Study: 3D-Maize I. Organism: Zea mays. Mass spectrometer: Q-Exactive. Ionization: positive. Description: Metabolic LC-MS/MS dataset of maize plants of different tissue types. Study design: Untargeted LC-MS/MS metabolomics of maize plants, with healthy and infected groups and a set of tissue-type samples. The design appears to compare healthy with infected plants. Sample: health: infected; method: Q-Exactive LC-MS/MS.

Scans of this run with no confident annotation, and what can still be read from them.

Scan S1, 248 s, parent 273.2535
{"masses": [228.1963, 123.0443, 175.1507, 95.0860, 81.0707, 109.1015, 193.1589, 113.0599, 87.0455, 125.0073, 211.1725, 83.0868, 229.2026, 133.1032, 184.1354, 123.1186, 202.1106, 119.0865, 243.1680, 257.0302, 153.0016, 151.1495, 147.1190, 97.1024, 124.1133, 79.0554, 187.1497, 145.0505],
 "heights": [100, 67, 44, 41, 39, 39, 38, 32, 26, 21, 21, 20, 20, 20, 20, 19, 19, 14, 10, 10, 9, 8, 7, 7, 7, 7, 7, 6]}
Neutral losses: C2H7N to 228.1963. Tentative composition C15H33N2O2+.

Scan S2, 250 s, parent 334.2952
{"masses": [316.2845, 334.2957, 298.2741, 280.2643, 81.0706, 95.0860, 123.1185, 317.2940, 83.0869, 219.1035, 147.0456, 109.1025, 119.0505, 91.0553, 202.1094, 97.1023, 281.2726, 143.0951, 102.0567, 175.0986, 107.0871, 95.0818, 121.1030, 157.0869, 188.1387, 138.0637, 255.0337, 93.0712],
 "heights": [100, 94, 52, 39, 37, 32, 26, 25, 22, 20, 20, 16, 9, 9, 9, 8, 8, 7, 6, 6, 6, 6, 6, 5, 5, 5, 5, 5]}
Neutral losses: H2O to 316.2845, 2 H2O to 298.2741, 3 H2O to 280.2643. Likely formula C18H39NO4 ([M+H]+, ion C18H40NO4+).

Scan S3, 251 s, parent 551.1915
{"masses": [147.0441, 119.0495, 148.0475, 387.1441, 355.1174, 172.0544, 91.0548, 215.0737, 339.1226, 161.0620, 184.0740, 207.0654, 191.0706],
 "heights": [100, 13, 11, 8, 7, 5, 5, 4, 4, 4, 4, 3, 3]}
Tentative composition C30H31O10+. This ion alone may not settle the call.

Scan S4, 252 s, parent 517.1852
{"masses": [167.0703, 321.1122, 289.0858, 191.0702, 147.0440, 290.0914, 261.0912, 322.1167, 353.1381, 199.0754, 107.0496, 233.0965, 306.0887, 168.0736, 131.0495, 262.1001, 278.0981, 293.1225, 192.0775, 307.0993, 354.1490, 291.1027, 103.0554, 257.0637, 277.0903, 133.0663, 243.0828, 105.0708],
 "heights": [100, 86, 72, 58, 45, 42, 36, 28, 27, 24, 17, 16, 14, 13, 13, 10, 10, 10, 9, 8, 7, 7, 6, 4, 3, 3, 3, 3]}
Likely formula C30H28O8 ([M+H]+, ion C30H29O8+).

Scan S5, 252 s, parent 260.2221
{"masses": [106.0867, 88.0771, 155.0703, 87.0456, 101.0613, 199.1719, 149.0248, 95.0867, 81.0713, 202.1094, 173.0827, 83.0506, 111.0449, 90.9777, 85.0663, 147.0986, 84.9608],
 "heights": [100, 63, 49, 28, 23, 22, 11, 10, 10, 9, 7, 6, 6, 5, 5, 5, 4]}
Peaks explained: 111.0449 C6H7O2+, 106.0867 C4H12NO2+, 95.0867 C7H11+. Likely formula C14H29NO3 ([M+H]+, ion C14H30NO3+).

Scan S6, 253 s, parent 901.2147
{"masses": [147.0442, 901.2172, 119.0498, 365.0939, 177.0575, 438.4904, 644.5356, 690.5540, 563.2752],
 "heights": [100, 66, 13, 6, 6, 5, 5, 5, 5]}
Tentatively COc1cc(C=CC(=O)OCC2OC(COC(C)=O)(OC3OC(COC(C)=O)C(O)C(OC(C)=O)C3OC(C)=O)C(OC(=O)C=Cc3ccc(O)c(OC)c3)C2O)ccc1O or a related isomer (C40H46O21, [M+K]+). Likely class: Carboxylic acids and derivatives. This ion alone may not settle the call.

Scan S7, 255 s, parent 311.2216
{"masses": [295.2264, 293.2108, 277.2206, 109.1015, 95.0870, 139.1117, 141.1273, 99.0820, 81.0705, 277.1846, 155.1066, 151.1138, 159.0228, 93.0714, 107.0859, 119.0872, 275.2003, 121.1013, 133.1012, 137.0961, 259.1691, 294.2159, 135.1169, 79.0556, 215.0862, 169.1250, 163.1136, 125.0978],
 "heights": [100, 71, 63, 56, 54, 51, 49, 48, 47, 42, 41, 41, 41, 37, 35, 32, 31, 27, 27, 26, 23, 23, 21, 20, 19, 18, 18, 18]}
Neutral losses: H2O to 293.2108, 2 H2O to 275.2003. Ion formula C18H31O4+; adduct and structure open.

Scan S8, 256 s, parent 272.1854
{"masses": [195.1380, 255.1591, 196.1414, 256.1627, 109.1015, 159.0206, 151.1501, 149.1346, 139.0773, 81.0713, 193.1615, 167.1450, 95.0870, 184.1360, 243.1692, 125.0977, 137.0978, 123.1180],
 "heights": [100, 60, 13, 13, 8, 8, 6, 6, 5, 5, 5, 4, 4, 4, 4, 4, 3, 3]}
Neutral losses: NH3 to 255.1591. Likely formula C14H22O4 ([M+NH4]+, ion C14H26NO4+). This scan alone may not settle the call.

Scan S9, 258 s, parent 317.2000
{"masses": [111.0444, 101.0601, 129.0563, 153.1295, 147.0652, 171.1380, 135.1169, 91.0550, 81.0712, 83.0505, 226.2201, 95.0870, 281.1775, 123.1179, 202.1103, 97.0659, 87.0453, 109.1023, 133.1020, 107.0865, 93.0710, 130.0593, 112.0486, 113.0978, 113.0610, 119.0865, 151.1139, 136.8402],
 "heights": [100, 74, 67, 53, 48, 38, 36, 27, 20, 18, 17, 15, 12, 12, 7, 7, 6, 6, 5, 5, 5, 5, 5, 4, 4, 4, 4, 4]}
Low-mass fragments fit 135.1169 C10H15+, 133.1020 C10H13+, 111.0444 C6H7O2+, 101.0601 C5H9O2+, 91.0550 C7H7+. Often a marker: 91.0550 (benzyl or tropylium); isomers are possible. No confident formula. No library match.

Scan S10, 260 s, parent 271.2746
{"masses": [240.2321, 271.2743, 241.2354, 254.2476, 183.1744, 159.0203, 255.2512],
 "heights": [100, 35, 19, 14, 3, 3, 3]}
Neutral losses: NH3 to 254.2476, CH5N to 240.2321. Fragments: 254.2476 C16H32NO+, 240.2321 C15H30NO+. Tentatively N-[3-(methylamino)propyl]dodecanamide, CCCCCCCCCCCC(=O)NCCCNC or a related isomer (C16H34N2O, [M+H]+).
Possible structures for C16H34N2O [M+H]+ (probability): N-[3-(methylamino)propyl]dodecanamide, CCCCCCCCCCCC(=O)NCCCNC (66%); other (34%)

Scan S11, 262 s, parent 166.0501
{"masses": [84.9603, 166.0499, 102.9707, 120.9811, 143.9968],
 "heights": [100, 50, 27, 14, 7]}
Likely calcium adduct ion: CaC2H12N3O3+.

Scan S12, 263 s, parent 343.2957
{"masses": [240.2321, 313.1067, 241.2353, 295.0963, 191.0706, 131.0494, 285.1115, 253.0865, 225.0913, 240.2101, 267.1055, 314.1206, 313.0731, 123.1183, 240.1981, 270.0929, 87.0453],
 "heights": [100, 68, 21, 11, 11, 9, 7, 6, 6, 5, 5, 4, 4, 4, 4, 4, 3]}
Ion formula C19H39N2O3+; adduct and structure open. Some main peaks are unassigned, so the spectrum may be mixed.

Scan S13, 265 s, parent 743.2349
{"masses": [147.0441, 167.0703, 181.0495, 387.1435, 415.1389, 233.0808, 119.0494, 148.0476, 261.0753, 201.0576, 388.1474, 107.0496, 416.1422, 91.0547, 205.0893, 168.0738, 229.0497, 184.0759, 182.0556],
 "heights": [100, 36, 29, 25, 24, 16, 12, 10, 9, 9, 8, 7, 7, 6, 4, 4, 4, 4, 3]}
Low-mass fragments fit 107.0496 C7H7O+, 91.0547 C7H7+. No confident formula. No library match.

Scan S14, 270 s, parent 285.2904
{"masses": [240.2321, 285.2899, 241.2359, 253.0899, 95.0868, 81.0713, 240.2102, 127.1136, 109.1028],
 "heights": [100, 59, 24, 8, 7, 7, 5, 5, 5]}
Neutral losses: C2H7N to 240.2321. Tentative composition C17H37N2O+. The call may need more than this one scan.
Possible structures for C17H36N2O [M+H]+ (probability): N-[3-(Dimethylamino)propyl]dodecanamide, CCCCCCCCCCCC(=O)NCCCN(C)C (36%); other (64%)

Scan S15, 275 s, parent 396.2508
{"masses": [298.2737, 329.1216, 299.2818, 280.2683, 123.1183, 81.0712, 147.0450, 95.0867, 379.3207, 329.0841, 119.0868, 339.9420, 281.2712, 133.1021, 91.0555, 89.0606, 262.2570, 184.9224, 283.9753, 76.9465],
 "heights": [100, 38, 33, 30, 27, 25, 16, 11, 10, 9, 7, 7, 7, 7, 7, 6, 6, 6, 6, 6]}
Neutral losses: H3PO4 to 298.2737. Likely formula C18H38NO6P ([M+H]+, ion C18H39NO6P+).
Possible structures for C18H38NO6P [M+H]+ (probability): CCCCCCCCCCCCCC=CC(O)C(N)C(O)OP(=O)(O)O (16%); CCCCCCCCCCCCCCC(=O)NCC(O)COP(=O)(O)O (12%); CC(C)CCCCCCCCCCCC(=O)NCC(O)COP(=O)(O)O (5%); other (67%)

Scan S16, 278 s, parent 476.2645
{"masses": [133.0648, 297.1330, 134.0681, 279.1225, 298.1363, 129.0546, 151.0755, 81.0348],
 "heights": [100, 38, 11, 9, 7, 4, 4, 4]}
Fragment formulas: 297.1330 C15H21O6+, 279.1225 C15H19O5+, 133.0648 C9H9O+. Tentative composition C26H38NO7+.

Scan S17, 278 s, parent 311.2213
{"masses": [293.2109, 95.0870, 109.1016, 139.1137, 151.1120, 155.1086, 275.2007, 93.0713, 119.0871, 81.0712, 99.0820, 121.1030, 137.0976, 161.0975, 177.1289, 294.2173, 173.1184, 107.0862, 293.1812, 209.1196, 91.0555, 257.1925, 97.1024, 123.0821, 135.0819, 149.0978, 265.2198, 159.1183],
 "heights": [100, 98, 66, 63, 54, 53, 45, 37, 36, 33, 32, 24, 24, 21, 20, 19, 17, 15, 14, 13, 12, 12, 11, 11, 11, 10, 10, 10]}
Neutral losses: H2O to 293.2109, 2 H2O to 275.2007. Ion formula C18H31O4+; adduct and structure open. This scan alone may not settle the call.

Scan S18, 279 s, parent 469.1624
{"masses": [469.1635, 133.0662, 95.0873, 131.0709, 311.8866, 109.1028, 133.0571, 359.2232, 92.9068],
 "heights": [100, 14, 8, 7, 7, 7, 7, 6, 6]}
Ion formula C24H30KO7+; adduct and structure open. This ion alone may not settle the call.

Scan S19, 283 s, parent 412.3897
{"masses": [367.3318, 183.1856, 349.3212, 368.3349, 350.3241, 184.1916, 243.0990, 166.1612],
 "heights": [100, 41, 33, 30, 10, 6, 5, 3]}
Neutral losses: C2H7N to 367.3318. Tentative formulas, best first: C24H50N3O2+, score 0.35. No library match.
